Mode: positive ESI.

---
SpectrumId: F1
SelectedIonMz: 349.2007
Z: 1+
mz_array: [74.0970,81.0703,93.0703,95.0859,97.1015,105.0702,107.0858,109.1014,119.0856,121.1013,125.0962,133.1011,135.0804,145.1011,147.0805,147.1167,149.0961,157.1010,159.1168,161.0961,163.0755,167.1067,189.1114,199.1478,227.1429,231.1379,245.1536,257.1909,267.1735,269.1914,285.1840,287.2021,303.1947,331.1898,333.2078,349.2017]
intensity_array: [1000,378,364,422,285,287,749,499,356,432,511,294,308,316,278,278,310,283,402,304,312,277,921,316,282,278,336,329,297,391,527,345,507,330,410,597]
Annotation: Ion C20H29O5+, likely [M+H]+ of C20H28O5; structure open. Confidence 0.74. Observed at 296 s.
Fragment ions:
  m/z 81.0703 C6H9+
  m/z 93.0703 C7H9+
  m/z 95.0859 C7H11+
  m/z 97.1015 C7H13+
  m/z 105.0702 C8H9+
  m/z 107.0858 C8H11+
  m/z 109.1014 C8H13+
  m/z 119.0856 C9H11+
  m/z 125.0962 C8H13O+
  m/z 135.0804 C9H11O+
  m/z 161.0961 C11H13O+
  m/z 163.0755 C10H11O2+
  m/z 167.1067 C10H15O2+
  m/z 189.1114 C9H17O4+
  m/z 199.1478 C15H19+
  m/z 227.1429 C16H19O+
  m/z 231.1379 C15H19O2+
  m/z 245.1536 C16H21O2+
  m/z 257.1909 C18H25O+
  m/z 331.1898 C20H27O4+
  m/z 349.2017 C20H29O5+ (precursor)

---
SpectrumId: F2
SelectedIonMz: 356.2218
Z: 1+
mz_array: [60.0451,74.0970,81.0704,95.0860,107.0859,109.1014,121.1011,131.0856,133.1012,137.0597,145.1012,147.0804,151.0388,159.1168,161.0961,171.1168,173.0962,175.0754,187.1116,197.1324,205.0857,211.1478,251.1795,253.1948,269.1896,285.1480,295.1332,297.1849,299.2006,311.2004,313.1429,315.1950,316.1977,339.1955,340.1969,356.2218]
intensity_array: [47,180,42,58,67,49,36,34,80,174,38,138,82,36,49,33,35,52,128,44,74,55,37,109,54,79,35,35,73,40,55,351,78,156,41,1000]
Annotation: Tentative composition C22H30NO3+. Confidence 0.65. Observed at 297 s.
Fragment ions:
  m/z 60.0451 C2H6NO+
  m/z 74.0970 C4H12N+
  m/z 81.0704 C6H9+
  m/z 95.0860 C7H11+
  m/z 107.0859 C8H11+
  m/z 109.1014 C8H13+
  m/z 137.0597 C8H9O2+
  m/z 151.0388 C8H7O3+
  m/z 161.0961 C11H13O+
  m/z 173.0962 C12H13O+
  m/z 175.0754 C11H11O2+
  m/z 187.1116 C13H15O+
  m/z 197.1324 C15H17+
  m/z 205.0857 C12H13O3+
  m/z 211.1478 C16H19+
  m/z 251.1795 C19H23+
  m/z 253.1948 C19H25+
  m/z 269.1896 C19H25O+
  m/z 285.1480 C18H21O3+
  m/z 297.1849 C20H25O2+
  m/z 299.2006 C20H27O2+
  m/z 311.2004 C21H27O2+
  m/z 315.1950 C20H27O3+
  m/z 339.1955 C22H27O3+
  m/z 356.2218 C22H30NO3+ (precursor)

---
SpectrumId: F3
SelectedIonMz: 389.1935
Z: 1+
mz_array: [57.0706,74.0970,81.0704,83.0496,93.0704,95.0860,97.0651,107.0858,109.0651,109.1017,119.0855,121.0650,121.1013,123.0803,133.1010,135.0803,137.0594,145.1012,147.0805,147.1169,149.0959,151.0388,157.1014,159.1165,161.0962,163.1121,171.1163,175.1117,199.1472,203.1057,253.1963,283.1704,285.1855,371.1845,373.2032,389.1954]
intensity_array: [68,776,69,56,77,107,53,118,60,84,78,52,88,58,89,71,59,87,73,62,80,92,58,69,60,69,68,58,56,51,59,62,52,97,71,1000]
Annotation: Ion C20H30NaO6+, likely [M+Na]+ of C20H30O6; structure open. Observed at 297 s.

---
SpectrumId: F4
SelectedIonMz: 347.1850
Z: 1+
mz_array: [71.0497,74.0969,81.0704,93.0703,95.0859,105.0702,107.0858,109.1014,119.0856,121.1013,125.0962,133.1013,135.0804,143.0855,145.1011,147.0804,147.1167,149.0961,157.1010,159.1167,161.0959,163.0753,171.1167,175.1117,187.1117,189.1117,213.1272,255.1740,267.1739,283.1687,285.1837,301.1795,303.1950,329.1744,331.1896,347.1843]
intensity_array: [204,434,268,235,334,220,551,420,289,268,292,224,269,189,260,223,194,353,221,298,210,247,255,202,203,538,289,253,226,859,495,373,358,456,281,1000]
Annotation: Ion C20H27O5+, likely [M+H]+ of C20H26O5; structure open. Confidence 0.71. Observed at 298 s.
Fragment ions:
  m/z 71.0497 C4H7O+
  m/z 81.0704 C6H9+
  m/z 93.0703 C7H9+
  m/z 95.0859 C7H11+
  m/z 105.0702 C8H9+
  m/z 107.0858 C8H11+
  m/z 109.1014 C8H13+
  m/z 119.0856 C9H11+
  m/z 125.0962 C8H13O+
  m/z 135.0804 C9H11O+
  m/z 143.0855 C11H11+
  m/z 161.0959 C11H13O+
  m/z 163.0753 C10H11O2+
  m/z 175.1117 C12H15O+
  m/z 187.1117 C13H15O+
  m/z 189.1117 C9H17O4+
  m/z 213.1272 C15H17O+
  m/z 255.1740 C18H23O+
  m/z 267.1739 C19H23O+
  m/z 283.1687 C19H23O2+
  m/z 301.1795 C19H25O3+
  m/z 303.1950 C19H27O3+
  m/z 329.1744 C20H25O4+
  m/z 347.1843 C20H27O5+ (precursor)

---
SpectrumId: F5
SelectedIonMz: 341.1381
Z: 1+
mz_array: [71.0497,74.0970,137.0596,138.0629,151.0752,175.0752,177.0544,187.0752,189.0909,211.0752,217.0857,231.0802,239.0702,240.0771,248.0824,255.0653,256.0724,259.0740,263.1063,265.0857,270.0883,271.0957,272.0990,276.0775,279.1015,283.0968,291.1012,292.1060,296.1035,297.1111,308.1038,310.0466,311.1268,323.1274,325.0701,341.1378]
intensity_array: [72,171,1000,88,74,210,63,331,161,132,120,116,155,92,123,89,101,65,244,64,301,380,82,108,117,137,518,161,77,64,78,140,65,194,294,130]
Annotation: Tentatively pinoresinol, COc1cc(C2OCC3C(c4ccc(O)c(OC)c4)OCC23)ccc1O (C20H22O6, [M+H-H2O]+). Confidence 0.70. Observed at 298 s.
Fragment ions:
  m/z 71.0497 C4H7O+
  m/z 137.0596 C8H9O2+
  m/z 151.0752 C9H11O2+
  m/z 175.0752 C11H11O2+
  m/z 177.0544 C10H9O3+
  m/z 187.0752 C12H11O2+
  m/z 189.0909 C12H13O2+
  m/z 211.0752 C14H11O2+
  m/z 217.0857 C13H13O3+
  m/z 231.0802 C17H11O+
  m/z 239.0702 C15H11O3+
  m/z 255.0653 C15H11O4+
  m/z 256.0724 C15H12O4+•
  m/z 263.1063 C18H15O2+
  m/z 265.0857 C17H13O3+
  m/z 270.0883 C16H14O4+•
  m/z 276.0775 C18H12O3+•
  m/z 279.1015 C18H15O3+
  m/z 283.0968 C17H15O4+
  m/z 291.1012 C19H15O3+
  m/z 323.1274 C20H19O4+
  m/z 341.1378 C20H21O5+ (precursor)
Possible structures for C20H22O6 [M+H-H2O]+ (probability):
  0.70 pinoresinol, COc1cc(C2OCC3C(c4ccc(O)c(OC)c4)OCC23)ccc1O
  0.07 COc1cc(C2c3cc(O)c(OC)cc3CC3C(O)OCC23)ccc1O
  0.05 COc1ccc(C2OCC3C(c4ccc(O)c(OC)c4)OCC23)cc1O
  0.04 COc1cc(C2c3cc(O)c(OC)cc3C(O)C3COCC23)ccc1O
  0.03 COc1ccc(C2OCC3C(c4ccc(OC)c(O)c4)OCC23)cc1O
  0.11 other

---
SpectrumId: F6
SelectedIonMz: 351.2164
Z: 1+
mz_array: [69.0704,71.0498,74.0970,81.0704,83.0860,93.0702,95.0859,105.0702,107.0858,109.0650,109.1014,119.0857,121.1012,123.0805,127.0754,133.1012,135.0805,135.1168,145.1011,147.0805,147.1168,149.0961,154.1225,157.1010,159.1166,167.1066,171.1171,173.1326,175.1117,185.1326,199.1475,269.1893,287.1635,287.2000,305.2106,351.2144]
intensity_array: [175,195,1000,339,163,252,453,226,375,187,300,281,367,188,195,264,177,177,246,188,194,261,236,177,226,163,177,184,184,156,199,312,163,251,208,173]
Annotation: Ion C20H31O5+, likely [M+H]+ of C20H30O5; structure open. Confidence 0.83. Observed at 301 s.
Fragment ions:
  m/z 69.0704 C5H9+
  m/z 71.0498 C4H7O+
  m/z 81.0704 C6H9+
  m/z 83.0860 C6H11+
  m/z 93.0702 C7H9+
  m/z 95.0859 C7H11+
  m/z 105.0702 C8H9+
  m/z 107.0858 C8H11+
  m/z 109.0650 C7H9O+
  m/z 109.1014 C8H13+
  m/z 119.0857 C9H11+
  m/z 123.0805 C8H11O+
  m/z 127.0754 C7H11O2+
  m/z 135.0805 C9H11O+
  m/z 167.1066 C10H15O2+
  m/z 175.1117 C12H15O+
  m/z 185.1326 C14H17+
  m/z 199.1475 C15H19+
  m/z 269.1893 C19H25O+
  m/z 287.1635 C18H23O3+
  m/z 287.2000 C19H27O2+
  m/z 305.2106 C19H29O3+
  m/z 351.2144 C20H31O5+ (precursor)

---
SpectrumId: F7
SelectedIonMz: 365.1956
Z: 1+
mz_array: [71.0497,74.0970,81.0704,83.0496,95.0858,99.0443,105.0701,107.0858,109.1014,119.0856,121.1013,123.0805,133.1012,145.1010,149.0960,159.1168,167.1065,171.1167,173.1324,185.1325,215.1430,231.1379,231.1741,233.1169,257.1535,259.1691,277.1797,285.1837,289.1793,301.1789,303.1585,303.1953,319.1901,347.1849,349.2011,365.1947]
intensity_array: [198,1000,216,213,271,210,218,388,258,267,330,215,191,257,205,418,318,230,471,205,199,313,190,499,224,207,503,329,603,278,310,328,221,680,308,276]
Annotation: Ion C20H29O6+, likely [M+H]+ of C20H28O6; structure open. Confidence 0.91. Observed at 302 s.
Fragment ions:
  m/z 71.0497 C4H7O+
  m/z 81.0704 C6H9+
  m/z 83.0496 C5H7O+
  m/z 95.0858 C7H11+
  m/z 99.0443 C5H7O2+
  m/z 105.0701 C8H9+
  m/z 107.0858 C8H11+
  m/z 109.1014 C8H13+
  m/z 119.0856 C9H11+
  m/z 123.0805 C8H11O+
  m/z 167.1065 C10H15O2+
  m/z 185.1325 C14H17+
  m/z 215.1430 C15H19O+
  m/z 231.1379 C15H19O2+
  m/z 231.1741 C16H23O+
  m/z 233.1169 C14H17O3+
  m/z 257.1535 C17H21O2+
  m/z 259.1691 C17H23O2+
  m/z 277.1797 C17H25O3+
  m/z 289.1793 C18H25O3+
  m/z 303.1585 C18H23O4+
  m/z 303.1953 C19H27O3+
  m/z 319.1901 C19H27O4+
  m/z 347.1849 C20H27O5+
  m/z 365.1947 C20H29O6+ (precursor)
Possible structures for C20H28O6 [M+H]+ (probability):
  0.06 CC12CCCC34COC(C)(CC(OC1=O)C23)C41CCC2(COC(O)C2)O1
  0.04 CC1CC2OC(=O)C3(C)C(=O)CCC(C)(C23)C12CCC1(COC(O)C1)O2
  0.04 CC1COC2CC34C5CC(C(C)(C)C)C36CCOC6OC4(C(=O)O5)C12O
  0.03 CC12CCCC3(C)C1C(CC1(CO1)C31CCC3(COC(O)C3)O1)OC2=O
  0.83 other

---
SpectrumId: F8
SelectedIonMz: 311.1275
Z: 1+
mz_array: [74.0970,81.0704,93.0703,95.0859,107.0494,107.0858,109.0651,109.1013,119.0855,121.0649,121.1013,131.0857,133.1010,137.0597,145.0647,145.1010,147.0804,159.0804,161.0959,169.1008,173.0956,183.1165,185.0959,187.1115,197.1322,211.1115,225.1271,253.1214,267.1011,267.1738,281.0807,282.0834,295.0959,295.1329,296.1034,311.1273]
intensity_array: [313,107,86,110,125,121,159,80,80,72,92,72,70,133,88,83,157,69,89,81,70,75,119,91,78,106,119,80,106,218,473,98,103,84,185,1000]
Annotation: Ion C19H19O4+, likely [M+H]+ of C19H18O4; structure open. Confidence 0.81. Observed at 302 s.
Fragment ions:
  m/z 81.0704 C6H9+
  m/z 93.0703 C7H9+
  m/z 95.0859 C7H11+
  m/z 107.0494 C7H7O+
  m/z 107.0858 C8H11+
  m/z 109.0651 C7H9O+
  m/z 109.1013 C8H13+
  m/z 119.0855 C9H11+
  m/z 121.0649 C8H9O+
  m/z 137.0597 C8H9O2+
  m/z 145.0647 C10H9O+
  m/z 159.0804 C11H11O+
  m/z 161.0959 C11H13O+
  m/z 169.1008 C13H13+
  m/z 173.0956 C12H13O+
  m/z 183.1165 C14H15+
  m/z 185.0959 C13H13O+
  m/z 187.1115 C13H15O+
  m/z 197.1322 C15H17+
  m/z 211.1115 C15H15O+
  m/z 225.1271 C16H17O+
  m/z 267.1011 C17H15O3+
  m/z 281.0807 C17H13O4+
  m/z 295.0959 C18H15O4+
  m/z 311.1273 C19H19O4+ (precursor)

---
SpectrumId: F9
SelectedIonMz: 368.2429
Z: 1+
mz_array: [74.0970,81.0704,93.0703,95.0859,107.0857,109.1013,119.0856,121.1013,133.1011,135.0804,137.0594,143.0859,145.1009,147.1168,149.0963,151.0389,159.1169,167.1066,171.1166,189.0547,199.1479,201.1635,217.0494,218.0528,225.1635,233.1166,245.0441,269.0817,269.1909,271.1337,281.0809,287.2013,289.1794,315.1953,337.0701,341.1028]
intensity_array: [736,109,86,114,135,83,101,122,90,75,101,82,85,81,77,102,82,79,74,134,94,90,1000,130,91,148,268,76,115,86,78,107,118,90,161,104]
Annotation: Ion formula C20H34NO5+; adduct and structure open. Confidence 0.99. Observed at 304 s.
Fragment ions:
  m/z 81.0704 C6H9+
  m/z 93.0703 C7H9+
  m/z 95.0859 C7H11+
  m/z 107.0857 C8H11+
  m/z 109.1013 C8H13+
  m/z 119.0856 C9H11+
  m/z 135.0804 C9H11O+
  m/z 137.0594 C8H9O2+
  m/z 143.0859 C11H11+
  m/z 151.0389 C8H7O3+
  m/z 167.1066 C10H15O2+
  m/z 189.0547 C11H9O3+
  m/z 199.1479 C15H19+
  m/z 201.1635 C15H21+
  m/z 225.1635 C17H21+
  m/z 269.1909 C19H25O+
  m/z 287.2013 C19H27O2+
  m/z 289.1794 C18H25O3+
  m/z 315.1953 C20H27O3+

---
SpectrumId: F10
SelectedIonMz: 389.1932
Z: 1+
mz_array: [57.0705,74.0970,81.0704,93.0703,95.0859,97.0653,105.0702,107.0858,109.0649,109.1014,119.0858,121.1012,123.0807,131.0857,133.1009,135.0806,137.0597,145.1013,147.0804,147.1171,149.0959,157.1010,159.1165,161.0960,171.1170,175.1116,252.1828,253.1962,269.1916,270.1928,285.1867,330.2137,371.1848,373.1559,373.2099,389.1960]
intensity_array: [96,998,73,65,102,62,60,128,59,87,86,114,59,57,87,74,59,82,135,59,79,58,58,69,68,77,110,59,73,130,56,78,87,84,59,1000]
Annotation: Ion C20H30NaO6+, likely [M+Na]+ of C20H30O6; structure open. Observed at 305 s.

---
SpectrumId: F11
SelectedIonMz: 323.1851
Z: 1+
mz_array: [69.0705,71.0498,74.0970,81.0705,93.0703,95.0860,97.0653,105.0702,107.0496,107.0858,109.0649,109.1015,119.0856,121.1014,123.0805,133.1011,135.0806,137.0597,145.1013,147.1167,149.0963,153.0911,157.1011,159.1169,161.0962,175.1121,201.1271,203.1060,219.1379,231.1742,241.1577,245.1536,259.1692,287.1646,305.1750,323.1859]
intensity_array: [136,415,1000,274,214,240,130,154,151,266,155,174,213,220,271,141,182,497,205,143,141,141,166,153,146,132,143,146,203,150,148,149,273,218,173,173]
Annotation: Ion C18H27O5+, likely [M+H]+ of C18H26O5; structure open. Confidence 0.83. Observed at 306 s.
Fragment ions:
  m/z 69.0705 C5H9+
  m/z 71.0498 C4H7O+
  m/z 81.0705 C6H9+
  m/z 93.0703 C7H9+
  m/z 95.0860 C7H11+
  m/z 97.0653 C6H9O+
  m/z 105.0702 C8H9+
  m/z 107.0496 C7H7O+
  m/z 107.0858 C8H11+
  m/z 109.0649 C7H9O+
  m/z 109.1015 C8H13+
  m/z 119.0856 C9H11+
  m/z 123.0805 C8H11O+
  m/z 135.0806 C9H11O+
  m/z 137.0597 C8H9O2+
  m/z 153.0911 C9H13O2+
  m/z 161.0962 C11H13O+
  m/z 175.1121 C12H15O+
  m/z 201.1271 C14H17O+
  m/z 203.1060 C13H15O2+
  m/z 219.1379 C14H19O2+
  m/z 231.1742 C16H23O+
  m/z 245.1536 C16H21O2+
  m/z 259.1692 C17H23O2+
  m/z 287.1646 C18H23O3+
  m/z 305.1750 C18H25O4+
  m/z 323.1859 C18H27O5+ (precursor)

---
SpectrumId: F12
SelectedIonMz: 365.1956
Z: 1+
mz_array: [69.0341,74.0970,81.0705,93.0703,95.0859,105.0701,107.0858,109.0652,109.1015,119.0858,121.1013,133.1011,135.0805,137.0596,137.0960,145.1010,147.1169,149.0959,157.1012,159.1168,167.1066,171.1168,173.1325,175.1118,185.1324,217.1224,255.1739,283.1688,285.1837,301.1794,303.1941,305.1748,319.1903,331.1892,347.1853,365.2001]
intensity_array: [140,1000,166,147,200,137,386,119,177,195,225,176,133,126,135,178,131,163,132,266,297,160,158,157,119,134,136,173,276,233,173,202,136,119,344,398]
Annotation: Ion C20H29O6+, likely [M+H]+ of C20H28O6; structure open. Confidence 0.76. Observed at 308 s.
Fragment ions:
  m/z 69.0341 C4H5O+
  m/z 81.0705 C6H9+
  m/z 93.0703 C7H9+
  m/z 95.0859 C7H11+
  m/z 105.0701 C8H9+
  m/z 107.0858 C8H11+
  m/z 109.0652 C7H9O+
  m/z 109.1015 C8H13+
  m/z 119.0858 C9H11+
  m/z 135.0805 C9H11O+
  m/z 137.0596 C8H9O2+
  m/z 137.0960 C9H13O+
  m/z 167.1066 C10H15O2+
  m/z 175.1118 C12H15O+
  m/z 185.1324 C14H17+
  m/z 217.1224 C14H17O2+
  m/z 255.1739 C18H23O+
  m/z 283.1688 C19H23O2+
  m/z 301.1794 C19H25O3+
  m/z 305.1748 C18H25O4+
  m/z 319.1903 C19H27O4+
  m/z 347.1853 C20H27O5+
  m/z 365.2001 C20H29O6+ (precursor)

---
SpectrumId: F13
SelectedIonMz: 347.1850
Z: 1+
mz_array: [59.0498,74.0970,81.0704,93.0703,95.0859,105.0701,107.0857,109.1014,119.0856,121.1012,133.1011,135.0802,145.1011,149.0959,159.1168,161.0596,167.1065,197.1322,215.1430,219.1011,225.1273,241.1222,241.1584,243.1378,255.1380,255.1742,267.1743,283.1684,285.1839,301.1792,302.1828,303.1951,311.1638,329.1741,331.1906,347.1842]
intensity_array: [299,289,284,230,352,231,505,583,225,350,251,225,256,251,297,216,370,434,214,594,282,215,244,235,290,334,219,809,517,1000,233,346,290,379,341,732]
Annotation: Ion formula C20H27O5+; adduct and structure open. A better scan would help confirm this. Confidence 0.98. Observed at 309 s.
Fragment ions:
  m/z 59.0498 C3H7O+
  m/z 81.0704 C6H9+
  m/z 93.0703 C7H9+
  m/z 95.0859 C7H11+
  m/z 105.0701 C8H9+
  m/z 107.0857 C8H11+
  m/z 109.1014 C8H13+
  m/z 119.0856 C9H11+
  m/z 135.0802 C9H11O+
  m/z 161.0596 C10H9O2+
  m/z 167.1065 C10H15O2+
  m/z 197.1322 C15H17+
  m/z 215.1430 C15H19O+
  m/z 219.1011 C13H15O3+
  m/z 225.1273 C16H17O+
  m/z 241.1222 C16H17O2+
  m/z 241.1584 C17H21O+
  m/z 243.1378 C16H19O2+
  m/z 255.1380 C17H19O2+
  m/z 255.1742 C18H23O+
  m/z 267.1743 C19H23O+
  m/z 301.1792 C19H25O3+
  m/z 303.1951 C19H27O3+
  m/z 311.1638 C20H23O3+
  m/z 329.1741 C20H25O4+
  m/z 347.1842 C20H27O5+ (precursor)

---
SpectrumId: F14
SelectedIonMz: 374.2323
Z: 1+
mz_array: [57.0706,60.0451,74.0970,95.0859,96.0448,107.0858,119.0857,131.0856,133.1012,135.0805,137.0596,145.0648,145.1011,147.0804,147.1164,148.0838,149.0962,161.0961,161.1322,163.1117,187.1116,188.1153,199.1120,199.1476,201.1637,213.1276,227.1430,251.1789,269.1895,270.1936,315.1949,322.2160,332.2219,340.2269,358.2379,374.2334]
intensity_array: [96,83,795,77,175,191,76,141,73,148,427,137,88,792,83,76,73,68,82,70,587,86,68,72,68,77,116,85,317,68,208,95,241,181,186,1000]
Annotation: Tentative composition C22H32NO4+. Confidence 0.61. Observed at 309 s.
Fragment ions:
  m/z 57.0706 C4H9+
  m/z 60.0451 C2H6NO+
  m/z 74.0970 C4H12N+
  m/z 95.0859 C7H11+
  m/z 96.0448 C5H6NO+
  m/z 107.0858 C8H11+
  m/z 119.0857 C9H11+
  m/z 135.0805 C9H11O+
  m/z 137.0596 C8H9O2+
  m/z 145.0648 C10H9O+
  m/z 161.0961 C11H13O+
  m/z 161.1322 C12H17+
  m/z 163.1117 C11H15O+
  m/z 187.1116 C13H15O+
  m/z 199.1120 C14H15O+
  m/z 199.1476 C15H19+
  m/z 201.1637 C15H21+
  m/z 213.1276 C15H17O+
  m/z 227.1430 C16H19O+
  m/z 251.1789 C19H23+
  m/z 269.1895 C19H25O+
  m/z 315.1949 C20H27O3+
  m/z 332.2219 C20H30NO3+
  m/z 374.2334 C22H32NO4+ (precursor)

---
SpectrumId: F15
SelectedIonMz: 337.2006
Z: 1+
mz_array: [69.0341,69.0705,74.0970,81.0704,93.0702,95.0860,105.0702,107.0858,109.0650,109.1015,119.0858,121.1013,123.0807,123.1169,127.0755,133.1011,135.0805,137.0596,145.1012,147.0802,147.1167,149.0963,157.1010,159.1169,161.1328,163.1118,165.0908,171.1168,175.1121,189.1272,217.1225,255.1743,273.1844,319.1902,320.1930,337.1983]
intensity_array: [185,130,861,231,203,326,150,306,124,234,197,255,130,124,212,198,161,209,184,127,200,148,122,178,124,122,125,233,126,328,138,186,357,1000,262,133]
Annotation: Ion C19H29O5+, likely [M+H]+ of C19H28O5; structure open. Confidence 0.78. Observed at 309 s.
Fragment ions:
  m/z 69.0341 C4H5O+
  m/z 69.0705 C5H9+
  m/z 81.0704 C6H9+
  m/z 93.0702 C7H9+
  m/z 95.0860 C7H11+
  m/z 105.0702 C8H9+
  m/z 107.0858 C8H11+
  m/z 109.0650 C7H9O+
  m/z 109.1015 C8H13+
  m/z 119.0858 C9H11+
  m/z 123.0807 C8H11O+
  m/z 123.1169 C9H15+
  m/z 127.0755 C7H11O2+
  m/z 135.0805 C9H11O+
  m/z 137.0596 C8H9O2+
  m/z 161.1328 C12H17+
  m/z 163.1118 C11H15O+
  m/z 165.0908 C10H13O2+
  m/z 175.1121 C12H15O+
  m/z 189.1272 C13H17O+
  m/z 217.1225 C14H17O2+
  m/z 255.1743 C18H23O+
  m/z 273.1844 C18H25O2+
  m/z 319.1902 C19H27O4+
  m/z 337.1983 C19H29O5+ (precursor)

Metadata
Source given for the study: environmental samples
Acquired on: Q Exactive HF
Preparation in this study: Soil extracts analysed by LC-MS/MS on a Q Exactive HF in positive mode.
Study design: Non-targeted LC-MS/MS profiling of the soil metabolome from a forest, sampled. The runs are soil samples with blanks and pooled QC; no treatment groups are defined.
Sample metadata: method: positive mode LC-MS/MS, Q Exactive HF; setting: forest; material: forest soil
Study: Tuebingen Forest Soil Meta-Metabolome
